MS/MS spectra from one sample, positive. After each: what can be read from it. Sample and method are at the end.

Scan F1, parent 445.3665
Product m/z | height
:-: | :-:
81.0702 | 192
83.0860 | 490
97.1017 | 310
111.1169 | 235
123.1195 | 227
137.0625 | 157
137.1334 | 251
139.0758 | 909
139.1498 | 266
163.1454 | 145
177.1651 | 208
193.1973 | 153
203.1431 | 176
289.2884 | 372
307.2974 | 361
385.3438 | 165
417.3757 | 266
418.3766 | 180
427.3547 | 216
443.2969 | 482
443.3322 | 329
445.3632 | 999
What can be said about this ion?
Precursor loses H2O to 427.3547, C2H4O2 to 385.3438. Low-mass fragments fit 111.1169 C8H15+, 97.1017 C7H13+, 83.0860 C6H11+, 81.0702 C6H9+. No formula scored well. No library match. Observed at 541 s.

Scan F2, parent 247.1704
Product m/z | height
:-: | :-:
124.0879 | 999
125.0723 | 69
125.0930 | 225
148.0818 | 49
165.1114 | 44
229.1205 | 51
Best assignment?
Tentative composition C16H23O2+. Observed at 567 s.

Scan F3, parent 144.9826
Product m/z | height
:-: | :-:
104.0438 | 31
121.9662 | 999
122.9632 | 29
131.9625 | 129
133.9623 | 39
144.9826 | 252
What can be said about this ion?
Likely inorganic or metal-containing ion. Observed at 571 s.

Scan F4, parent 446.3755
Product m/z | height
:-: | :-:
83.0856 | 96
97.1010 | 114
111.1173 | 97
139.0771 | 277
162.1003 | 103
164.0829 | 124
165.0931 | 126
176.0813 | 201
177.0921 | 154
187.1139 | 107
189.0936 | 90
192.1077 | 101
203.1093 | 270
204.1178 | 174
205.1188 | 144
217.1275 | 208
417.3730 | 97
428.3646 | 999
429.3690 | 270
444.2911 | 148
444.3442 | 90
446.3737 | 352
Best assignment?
Precursor loses H2O to 428.3646. Low-mass fragments fit 111.1173 C8H15+, 97.1010 C7H13+, 83.0856 C6H11+. Formula candidates: C27H48N3O2+ (43% of fragment height). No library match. Observed at 555 s.

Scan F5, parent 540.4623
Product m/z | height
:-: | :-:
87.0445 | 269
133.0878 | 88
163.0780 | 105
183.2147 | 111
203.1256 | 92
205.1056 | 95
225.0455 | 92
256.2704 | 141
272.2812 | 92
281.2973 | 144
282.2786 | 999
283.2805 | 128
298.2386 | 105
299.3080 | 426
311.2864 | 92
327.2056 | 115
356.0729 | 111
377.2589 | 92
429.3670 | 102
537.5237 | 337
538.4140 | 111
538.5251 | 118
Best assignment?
Tentative composition C32H62NO5+. Much of the strong signal is not assigned to this ion. Observed at 556 s.

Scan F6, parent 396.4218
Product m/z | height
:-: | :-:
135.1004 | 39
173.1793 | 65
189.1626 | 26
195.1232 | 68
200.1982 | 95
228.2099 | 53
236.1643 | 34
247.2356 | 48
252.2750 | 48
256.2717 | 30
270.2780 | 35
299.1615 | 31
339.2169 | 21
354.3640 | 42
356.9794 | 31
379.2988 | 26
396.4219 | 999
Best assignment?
Tentative composition C26H54NO+. A better scan would help confirm this. Observed at 563 s.

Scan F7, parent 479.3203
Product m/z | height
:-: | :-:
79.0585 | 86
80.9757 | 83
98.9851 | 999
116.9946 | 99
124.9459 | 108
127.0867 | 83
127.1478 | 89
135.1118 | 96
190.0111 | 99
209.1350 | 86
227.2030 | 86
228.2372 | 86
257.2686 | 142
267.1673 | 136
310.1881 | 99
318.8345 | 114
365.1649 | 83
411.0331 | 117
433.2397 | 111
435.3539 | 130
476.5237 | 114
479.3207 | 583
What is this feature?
Low-mass fragments fit 135.1118 C5H15N2O2+, 127.1478 C9H19+, 127.0867 C6H11N2O+. No formula scored well. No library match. Observed at 568 s.

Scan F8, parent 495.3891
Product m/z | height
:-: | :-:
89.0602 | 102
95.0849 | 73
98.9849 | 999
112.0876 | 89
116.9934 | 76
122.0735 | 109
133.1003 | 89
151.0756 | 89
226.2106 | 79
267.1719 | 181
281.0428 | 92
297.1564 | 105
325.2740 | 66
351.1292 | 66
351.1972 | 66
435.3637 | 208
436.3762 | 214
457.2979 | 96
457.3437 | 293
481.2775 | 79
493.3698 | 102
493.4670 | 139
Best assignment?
Low-mass fragments fit 95.0849 C7H11+, 89.0602 C4H9O2+. No formula scored well. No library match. Observed at 546 s.

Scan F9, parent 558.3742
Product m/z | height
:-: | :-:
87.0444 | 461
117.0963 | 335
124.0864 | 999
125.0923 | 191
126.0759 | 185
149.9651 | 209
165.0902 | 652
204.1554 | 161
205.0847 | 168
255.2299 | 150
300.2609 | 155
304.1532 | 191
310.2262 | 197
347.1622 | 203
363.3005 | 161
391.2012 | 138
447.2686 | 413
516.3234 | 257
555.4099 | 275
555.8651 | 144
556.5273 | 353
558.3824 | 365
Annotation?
Low-mass fragments fit 124.0864 C6H10N3+, 87.0444 C4H7O2+. No formula scored well. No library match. Observed at 546 s.

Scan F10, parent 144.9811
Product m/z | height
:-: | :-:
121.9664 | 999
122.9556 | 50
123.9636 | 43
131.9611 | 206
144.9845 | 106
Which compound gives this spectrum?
Likely inorganic or metal-containing ion. Observed at 557 s.

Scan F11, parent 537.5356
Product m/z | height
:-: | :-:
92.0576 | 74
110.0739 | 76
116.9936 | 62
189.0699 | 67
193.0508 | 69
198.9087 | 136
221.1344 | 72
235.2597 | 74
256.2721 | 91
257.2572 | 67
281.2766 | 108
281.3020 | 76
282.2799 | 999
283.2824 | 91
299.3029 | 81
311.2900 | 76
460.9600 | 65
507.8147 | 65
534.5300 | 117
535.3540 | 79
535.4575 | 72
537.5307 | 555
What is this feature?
Tentative composition C34H69N2O2+. Class: Fatty Acyls. Observed at 568 s.
Annotated peaks: 257.2572 = C15H33N2O+; 282.2799 = C18H36NO+; 537.5307 = precursor
Possible structures for C34H68N2O2 [M+H]+ (probability): N-[2-(hexadecanoylamino)ethyl]hexadecanamide, CCCCCCCCCCCCCCCC(=O)NCCNC(=O)CCCCCCCCCCCCCCC 0.38; 2-hexyl-N-[2-(2-hexyldecanoylamino)ethyl]decanamide, CCCCCCCCC(CCCCCC)C(=O)NCCNC(=O)C(CCCCCC)CCCCCCCC 0.03; other 0.59

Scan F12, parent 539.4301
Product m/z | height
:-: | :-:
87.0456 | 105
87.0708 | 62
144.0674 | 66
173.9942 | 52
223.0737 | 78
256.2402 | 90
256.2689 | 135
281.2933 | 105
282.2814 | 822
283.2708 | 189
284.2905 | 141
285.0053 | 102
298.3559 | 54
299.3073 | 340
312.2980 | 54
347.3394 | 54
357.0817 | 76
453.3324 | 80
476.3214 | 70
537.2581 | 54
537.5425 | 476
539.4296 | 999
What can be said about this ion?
Tentative composition C30H60NaO6+. This ion alone may not settle the call. Much of the strong signal is not assigned to this ion. Observed at 552 s.

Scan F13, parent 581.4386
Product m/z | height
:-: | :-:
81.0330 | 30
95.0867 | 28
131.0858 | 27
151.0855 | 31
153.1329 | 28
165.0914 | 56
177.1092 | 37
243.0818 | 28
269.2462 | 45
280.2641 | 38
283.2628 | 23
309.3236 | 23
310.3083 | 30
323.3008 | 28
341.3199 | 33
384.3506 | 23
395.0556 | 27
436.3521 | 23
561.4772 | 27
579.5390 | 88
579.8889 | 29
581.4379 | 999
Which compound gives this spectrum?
Tentative composition C32H62NaO7+. A better scan would help confirm this. Observed at 554 s.

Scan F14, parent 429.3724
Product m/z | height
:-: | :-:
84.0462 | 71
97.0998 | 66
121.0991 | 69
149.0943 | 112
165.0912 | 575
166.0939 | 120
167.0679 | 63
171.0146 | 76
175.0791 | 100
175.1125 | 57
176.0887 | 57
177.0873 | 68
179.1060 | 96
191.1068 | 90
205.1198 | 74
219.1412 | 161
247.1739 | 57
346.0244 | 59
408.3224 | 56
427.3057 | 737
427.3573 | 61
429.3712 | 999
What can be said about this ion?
Tentative composition C29H49O2+. Observed at 545 s.

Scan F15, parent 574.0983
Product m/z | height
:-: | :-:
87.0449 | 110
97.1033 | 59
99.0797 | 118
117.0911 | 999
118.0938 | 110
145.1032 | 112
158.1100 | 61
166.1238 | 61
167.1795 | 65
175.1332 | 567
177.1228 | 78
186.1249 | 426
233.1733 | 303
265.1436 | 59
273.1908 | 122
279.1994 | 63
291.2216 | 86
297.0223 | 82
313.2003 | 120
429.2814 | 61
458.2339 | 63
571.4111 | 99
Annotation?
Low-mass fragments fit 167.1795 C12H23+, 117.0911 C6H13O2+. No formula scored well. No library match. Observed at 543 s.

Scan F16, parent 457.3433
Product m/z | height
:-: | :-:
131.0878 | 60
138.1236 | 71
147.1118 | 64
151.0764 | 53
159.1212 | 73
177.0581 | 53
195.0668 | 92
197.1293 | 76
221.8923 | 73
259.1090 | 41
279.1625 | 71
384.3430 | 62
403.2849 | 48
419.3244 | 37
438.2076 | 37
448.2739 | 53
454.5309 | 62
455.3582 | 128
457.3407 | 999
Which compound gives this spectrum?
Tentative composition C28H45N2O3+. A better scan would help confirm this. Observed at 542 s.

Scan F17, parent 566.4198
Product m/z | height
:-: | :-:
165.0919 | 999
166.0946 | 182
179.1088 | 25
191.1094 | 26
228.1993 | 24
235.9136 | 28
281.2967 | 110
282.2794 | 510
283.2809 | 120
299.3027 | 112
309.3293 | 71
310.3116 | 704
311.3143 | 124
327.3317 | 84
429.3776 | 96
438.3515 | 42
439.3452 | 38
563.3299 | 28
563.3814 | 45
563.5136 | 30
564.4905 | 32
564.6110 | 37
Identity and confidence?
Tentative composition C36H56NO4+. A better scan would help confirm this. Observed at 566 s.

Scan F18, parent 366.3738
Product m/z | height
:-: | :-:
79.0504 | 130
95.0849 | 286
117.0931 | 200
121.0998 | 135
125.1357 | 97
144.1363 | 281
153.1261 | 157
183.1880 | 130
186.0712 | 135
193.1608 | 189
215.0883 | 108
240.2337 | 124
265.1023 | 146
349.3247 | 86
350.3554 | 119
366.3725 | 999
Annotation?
Tentative composition C24H48NO+. A better scan would help confirm this. Observed at 536 s.

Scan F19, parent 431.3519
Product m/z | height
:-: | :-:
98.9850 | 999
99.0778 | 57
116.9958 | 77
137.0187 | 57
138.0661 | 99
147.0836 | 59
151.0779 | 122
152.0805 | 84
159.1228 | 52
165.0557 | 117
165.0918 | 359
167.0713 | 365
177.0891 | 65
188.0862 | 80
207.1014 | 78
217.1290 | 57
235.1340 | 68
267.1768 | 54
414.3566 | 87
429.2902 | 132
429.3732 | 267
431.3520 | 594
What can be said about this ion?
Tentative composition C28H47O3+. A better scan would help confirm this. Much of the strong signal is not assigned to this ion. Observed at 552 s.

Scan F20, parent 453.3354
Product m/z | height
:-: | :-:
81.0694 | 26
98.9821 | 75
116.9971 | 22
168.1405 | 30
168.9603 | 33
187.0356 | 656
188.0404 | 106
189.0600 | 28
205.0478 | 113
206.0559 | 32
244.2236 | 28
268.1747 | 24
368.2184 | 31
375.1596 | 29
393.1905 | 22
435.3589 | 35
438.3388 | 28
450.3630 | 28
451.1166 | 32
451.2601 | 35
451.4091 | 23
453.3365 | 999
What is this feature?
Ion formula C30H45O3+; adduct and structure open. A better scan would help confirm this. Observed at 553 s.

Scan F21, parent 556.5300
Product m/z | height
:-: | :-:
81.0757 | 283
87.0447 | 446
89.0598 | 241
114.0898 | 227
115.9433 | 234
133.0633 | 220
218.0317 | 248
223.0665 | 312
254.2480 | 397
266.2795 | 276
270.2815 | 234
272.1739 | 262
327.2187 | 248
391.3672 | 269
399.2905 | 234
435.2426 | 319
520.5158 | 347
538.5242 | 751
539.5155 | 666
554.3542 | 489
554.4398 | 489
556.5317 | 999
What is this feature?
Tentative composition C34H70NO4+. Much of the strong signal is not assigned to this ion. Observed at 562 s.

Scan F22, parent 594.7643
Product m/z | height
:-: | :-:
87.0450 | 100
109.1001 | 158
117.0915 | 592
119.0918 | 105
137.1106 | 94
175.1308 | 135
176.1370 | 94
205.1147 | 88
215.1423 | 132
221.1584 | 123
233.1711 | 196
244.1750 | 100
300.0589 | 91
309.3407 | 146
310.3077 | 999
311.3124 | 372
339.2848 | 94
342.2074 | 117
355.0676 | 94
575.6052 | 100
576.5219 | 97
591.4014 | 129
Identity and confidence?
Low-mass fragments fit 117.0915 C6H13O2+. No formula scored well. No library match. Observed at 549 s.

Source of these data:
Sample origin: Homo sapiens
Mass spectrometer: maXis
Study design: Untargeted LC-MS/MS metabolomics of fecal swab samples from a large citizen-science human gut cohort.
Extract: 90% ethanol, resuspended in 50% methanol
Clinical group: healthy
Material: feces
Data set: AmericanGut3K dataset
Repository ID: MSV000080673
